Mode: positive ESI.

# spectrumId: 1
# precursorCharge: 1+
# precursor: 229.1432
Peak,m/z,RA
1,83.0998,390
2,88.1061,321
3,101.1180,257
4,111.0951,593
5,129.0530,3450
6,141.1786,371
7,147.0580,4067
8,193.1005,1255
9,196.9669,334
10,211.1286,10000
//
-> Ion formula probably C12H21O4+. This scan alone may not settle the call. Much of the strong signal is not assigned to this ion. RT = 0.6 min

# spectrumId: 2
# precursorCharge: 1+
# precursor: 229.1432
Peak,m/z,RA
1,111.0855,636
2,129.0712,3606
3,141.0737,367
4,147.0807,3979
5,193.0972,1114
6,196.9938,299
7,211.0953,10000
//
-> Ion formula probably C12H21O4+. This scan alone may not settle the call. Much of the strong signal is not assigned to this ion. RT = 0.6 min

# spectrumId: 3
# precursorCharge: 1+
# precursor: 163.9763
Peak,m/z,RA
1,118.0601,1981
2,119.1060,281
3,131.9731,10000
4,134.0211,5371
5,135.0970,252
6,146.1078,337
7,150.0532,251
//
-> Reads as inorganic or metal-containing ion. This scan alone may not settle the call. RT = 0.6 min

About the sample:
Sample origin: Homo sapiens
Instrument: LTQ Orbitrap Velos (Thermo Scientific)
Run details: material: maternal plasma
Project: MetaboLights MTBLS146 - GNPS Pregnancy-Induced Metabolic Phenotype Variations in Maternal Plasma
Keywords: Homo sapiens
Accession: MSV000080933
